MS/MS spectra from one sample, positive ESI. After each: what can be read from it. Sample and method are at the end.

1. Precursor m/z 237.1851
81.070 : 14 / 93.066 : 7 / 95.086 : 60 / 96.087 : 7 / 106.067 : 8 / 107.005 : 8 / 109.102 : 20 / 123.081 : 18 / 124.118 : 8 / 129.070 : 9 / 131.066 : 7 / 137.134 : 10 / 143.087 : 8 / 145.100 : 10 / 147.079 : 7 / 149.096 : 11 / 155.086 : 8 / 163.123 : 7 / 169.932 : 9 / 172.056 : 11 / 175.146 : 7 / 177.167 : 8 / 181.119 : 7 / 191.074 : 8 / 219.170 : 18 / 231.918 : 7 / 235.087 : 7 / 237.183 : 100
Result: The ion is C15H25O2+. RT = 2.7 min

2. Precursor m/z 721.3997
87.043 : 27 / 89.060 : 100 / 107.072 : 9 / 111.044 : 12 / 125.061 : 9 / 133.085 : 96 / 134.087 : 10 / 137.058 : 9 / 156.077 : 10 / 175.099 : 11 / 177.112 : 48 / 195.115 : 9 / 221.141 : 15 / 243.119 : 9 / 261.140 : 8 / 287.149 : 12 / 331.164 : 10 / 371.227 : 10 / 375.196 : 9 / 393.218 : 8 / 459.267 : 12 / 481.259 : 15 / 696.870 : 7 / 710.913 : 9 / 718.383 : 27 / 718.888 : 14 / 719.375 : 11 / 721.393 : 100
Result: By mass alone: 156.077 C6H10N3O2+, 111.044 C6H7O2+, 89.060 C4H9O2+. RT = 2.7 min

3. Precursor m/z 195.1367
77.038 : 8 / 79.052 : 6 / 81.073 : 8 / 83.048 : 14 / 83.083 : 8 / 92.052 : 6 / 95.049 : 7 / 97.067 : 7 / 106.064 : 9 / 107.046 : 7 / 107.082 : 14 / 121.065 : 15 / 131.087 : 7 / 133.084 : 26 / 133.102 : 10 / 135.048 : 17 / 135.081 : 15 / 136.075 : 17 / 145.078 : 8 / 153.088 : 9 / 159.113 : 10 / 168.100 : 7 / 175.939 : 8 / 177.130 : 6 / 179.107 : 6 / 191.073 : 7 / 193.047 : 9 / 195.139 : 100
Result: Precursor loses C3H6 to 153.088. By mass alone: 95.049 C6H7O+, 77.038 C6H5+. RT = 2.7 min

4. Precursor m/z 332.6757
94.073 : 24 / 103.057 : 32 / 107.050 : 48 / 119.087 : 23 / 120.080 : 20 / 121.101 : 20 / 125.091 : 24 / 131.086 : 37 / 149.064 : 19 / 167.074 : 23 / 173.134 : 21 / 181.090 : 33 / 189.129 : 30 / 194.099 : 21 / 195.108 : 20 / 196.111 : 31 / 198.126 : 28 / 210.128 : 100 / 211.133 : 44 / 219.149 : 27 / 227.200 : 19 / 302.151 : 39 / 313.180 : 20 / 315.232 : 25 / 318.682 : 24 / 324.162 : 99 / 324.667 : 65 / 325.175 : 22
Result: By mass alone: 131.086 C10H11+, 121.101 C9H13+. RT = 2.8 min

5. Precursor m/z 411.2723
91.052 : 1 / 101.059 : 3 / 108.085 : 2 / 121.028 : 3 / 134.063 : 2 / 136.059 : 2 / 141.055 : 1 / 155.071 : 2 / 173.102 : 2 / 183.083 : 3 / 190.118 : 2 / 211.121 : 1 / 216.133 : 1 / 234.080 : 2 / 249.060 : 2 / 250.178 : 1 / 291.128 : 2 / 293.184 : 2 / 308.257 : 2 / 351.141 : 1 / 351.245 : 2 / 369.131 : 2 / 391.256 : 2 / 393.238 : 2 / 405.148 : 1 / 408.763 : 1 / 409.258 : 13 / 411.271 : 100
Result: By mass alone: 141.055 C7H9O3+. RT = 2.9 min

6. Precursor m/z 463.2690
99.044 : 17 C5H7O2+ / 137.044 : 4 C4H9O5+ / 143.087 : 3 / 145.100 : 5 C11H13+ / 161.095 : 3 / 169.103 : 5 / 175.114 : 4 / 183.113 : 4 / 185.131 : 4 C14H17+ / 195.119 : 3 / 197.132 : 3 C15H17+ / 211.145 : 4 / 273.150 : 4 / 309.179 : 5 / 311.198 : 5 / 367.226 : 4 C24H31O3+ / 381.241 : 3 / 403.248 : 20 C24H35O5+ / 404.249 : 4 / 409.240 : 4 / 417.265 : 5 / 427.246 : 10 C26H35O5+ / 445.257 : 79 C26H37O6+ / 446.262 : 22 / 447.265 : 5 / 461.269 : 4 / 461.305 : 3 / 463.269 : 100 precursor
Result: C26H39O7+; most likely C26H38O7 as [M+H]+. No structure assigned. RT = 2.9 min

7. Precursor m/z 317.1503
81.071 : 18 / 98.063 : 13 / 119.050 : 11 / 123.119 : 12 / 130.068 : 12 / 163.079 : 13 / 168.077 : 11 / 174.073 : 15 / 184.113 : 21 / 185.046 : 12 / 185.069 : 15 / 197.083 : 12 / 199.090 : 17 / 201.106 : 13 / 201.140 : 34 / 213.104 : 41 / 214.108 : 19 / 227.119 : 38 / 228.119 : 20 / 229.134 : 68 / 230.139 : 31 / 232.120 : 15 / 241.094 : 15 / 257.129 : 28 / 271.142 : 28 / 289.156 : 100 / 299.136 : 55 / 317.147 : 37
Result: Best ion formula, uncertain: C17H21N2O4+. A better scan would help confirm this. RT = 3.0 min

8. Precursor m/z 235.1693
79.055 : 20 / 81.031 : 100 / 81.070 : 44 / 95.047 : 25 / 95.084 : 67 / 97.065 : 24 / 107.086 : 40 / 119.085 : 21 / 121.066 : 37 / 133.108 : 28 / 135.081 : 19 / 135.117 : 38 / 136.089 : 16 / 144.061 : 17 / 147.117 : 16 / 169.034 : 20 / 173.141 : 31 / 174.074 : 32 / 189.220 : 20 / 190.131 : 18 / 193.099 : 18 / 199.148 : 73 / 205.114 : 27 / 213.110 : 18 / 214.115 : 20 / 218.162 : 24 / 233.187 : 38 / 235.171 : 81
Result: Precursor loses 2 H2O to 199.148. By mass alone: 147.117 C11H15+, 135.117 C10H15+, 119.085 C9H11+, 107.086 C8H11+, 97.065 C6H9O+, 81.070 C6H9+. RT = 3.0 min

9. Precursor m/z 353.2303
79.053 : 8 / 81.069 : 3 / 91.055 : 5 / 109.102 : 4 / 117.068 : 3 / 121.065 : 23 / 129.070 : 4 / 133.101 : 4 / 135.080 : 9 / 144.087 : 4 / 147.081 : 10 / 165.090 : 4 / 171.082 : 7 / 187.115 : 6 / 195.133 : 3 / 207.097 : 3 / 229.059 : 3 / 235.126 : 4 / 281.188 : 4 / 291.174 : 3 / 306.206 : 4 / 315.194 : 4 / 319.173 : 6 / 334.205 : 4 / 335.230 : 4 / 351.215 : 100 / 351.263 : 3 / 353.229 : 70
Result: Best ion formula, uncertain: C18H34NaO5+. This ion alone may not settle the call. RT = 3.0 min

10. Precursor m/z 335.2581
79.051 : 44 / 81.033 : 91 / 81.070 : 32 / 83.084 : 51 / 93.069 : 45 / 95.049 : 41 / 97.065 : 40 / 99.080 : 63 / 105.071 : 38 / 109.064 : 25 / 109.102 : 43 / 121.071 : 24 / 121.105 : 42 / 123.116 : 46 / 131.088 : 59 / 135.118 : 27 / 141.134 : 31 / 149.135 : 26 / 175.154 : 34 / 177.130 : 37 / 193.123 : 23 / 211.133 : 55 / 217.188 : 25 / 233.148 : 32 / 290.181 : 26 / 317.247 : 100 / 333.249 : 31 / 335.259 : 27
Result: Precursor loses H2O to 317.247. By mass alone: 123.116 C9H15+, 109.064 C7H9O+, 97.065 C6H9O+, 95.049 C6H7O+, 81.070 C6H9+, 81.033 C5H5O+. RT = 3.1 min

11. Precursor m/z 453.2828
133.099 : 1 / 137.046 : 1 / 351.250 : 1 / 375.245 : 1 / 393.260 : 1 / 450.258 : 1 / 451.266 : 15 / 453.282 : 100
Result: C23H42NaO7+; most likely C23H42O7 as [M+Na]+. No structure assigned. RT = 3.1 min

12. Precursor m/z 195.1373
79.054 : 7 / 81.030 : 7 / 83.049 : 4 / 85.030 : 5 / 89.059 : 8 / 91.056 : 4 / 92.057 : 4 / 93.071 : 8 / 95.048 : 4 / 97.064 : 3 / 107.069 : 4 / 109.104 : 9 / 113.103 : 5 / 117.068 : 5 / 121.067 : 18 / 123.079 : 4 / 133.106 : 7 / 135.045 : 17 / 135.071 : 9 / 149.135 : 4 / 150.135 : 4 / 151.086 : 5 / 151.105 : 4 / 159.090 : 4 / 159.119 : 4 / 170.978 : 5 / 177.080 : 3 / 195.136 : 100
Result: By mass alone: 89.059 C4H9O2+, 83.049 C5H7O+, 79.054 C6H7+. RT = 3.1 min

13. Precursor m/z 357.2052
119.085 : 9 C9H11+ / 121.065 : 100 C8H9O+ / 122.069 : 10 / 133.100 : 9 C10H13+ / 135.080 : 16 C9H11O+ / 145.101 : 5 C11H13+ / 147.080 : 37 C10H11O+ / 157.101 : 5 C12H13+ / 161.096 : 9 C11H13O+ / 171.079 : 14 / 173.095 : 15 C12H13O+ / 175.112 : 5 C12H15O+ / 205.123 : 10 / 207.141 : 7 / 247.136 : 6 / 265.157 : 14 / 266.164 : 7 / 267.176 : 12 / 293.190 : 9 C21H25O+ / 295.202 : 7 / 321.185 : 16 C22H25O2+ / 337.180 : 15 / 339.196 : 21 / 340.197 : 9 / 341.211 : 10 / 355.190 : 15 / 355.258 : 8 / 357.206 : 10 precursor
Result: Best ion formula, uncertain: C22H29O4+. Likely class: Steroids and steroid derivatives. RT = 3.1 min

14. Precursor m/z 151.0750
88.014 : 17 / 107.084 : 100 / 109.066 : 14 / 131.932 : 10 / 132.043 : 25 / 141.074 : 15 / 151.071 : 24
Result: Best ion formula, uncertain: C9H11O2+. A better scan would help confirm this. RT = 3.1 min

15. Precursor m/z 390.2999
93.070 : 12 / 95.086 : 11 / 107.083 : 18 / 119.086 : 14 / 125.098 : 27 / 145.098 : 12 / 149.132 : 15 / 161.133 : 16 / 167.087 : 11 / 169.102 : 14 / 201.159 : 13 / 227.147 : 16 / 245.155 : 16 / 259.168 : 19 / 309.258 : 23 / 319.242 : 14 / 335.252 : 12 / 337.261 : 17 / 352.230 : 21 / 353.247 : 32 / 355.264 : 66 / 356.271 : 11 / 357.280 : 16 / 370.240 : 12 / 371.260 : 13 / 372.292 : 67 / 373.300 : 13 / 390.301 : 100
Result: Best ion formula, uncertain: C24H40NO3+. RT = 3.1 min

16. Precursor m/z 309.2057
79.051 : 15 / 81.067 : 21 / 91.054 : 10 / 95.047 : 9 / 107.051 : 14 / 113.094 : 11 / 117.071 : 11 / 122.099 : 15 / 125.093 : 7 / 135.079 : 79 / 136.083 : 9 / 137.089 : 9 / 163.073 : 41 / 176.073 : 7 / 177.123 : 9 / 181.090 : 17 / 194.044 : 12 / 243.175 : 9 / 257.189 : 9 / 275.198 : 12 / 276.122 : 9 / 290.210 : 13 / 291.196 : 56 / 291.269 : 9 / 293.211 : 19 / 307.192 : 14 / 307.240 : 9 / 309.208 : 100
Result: Precursor loses H2O to 291.196. By mass alone: 91.054 C7H7+. RT = 3.1 min

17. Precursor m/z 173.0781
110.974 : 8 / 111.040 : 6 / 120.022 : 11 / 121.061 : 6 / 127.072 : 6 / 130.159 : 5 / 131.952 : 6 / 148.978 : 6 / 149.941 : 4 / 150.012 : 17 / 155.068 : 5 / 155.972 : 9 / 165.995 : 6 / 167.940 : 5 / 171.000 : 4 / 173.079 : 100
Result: Best ion formula, uncertain: C6H14NaO4+. This ion alone may not settle the call. RT = 3.1 min

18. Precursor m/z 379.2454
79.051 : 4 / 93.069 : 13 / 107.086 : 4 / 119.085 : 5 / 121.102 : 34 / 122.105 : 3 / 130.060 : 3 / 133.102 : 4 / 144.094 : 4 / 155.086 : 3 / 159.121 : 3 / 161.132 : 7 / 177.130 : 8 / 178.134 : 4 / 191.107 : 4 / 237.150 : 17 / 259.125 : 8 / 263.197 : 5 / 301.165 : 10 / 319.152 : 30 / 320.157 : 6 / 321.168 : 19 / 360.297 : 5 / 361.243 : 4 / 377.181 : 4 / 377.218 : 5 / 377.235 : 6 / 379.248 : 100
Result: By mass alone: 121.102 C9H13+, 119.085 C9H11+, 107.086 C8H11+, 93.069 C7H9+. RT = 3.1 min

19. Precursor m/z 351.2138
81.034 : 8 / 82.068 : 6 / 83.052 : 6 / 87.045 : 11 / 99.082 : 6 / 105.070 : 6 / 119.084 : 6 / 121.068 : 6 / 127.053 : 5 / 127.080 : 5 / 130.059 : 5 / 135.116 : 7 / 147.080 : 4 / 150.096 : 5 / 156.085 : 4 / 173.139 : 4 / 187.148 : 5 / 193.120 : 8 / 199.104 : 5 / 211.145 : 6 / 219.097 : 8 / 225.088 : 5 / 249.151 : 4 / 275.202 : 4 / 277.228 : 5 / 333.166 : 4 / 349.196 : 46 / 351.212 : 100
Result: Best ion formula, uncertain: C18H32NaO5+. This ion alone may not settle the call. RT = 3.2 min

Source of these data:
Source: Homo sapiens
MS platform: maXis
Preparation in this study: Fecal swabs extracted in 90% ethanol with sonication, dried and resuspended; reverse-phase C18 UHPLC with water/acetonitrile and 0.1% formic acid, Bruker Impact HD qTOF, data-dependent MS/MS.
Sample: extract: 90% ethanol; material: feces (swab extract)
Study: AMG 500 09202016
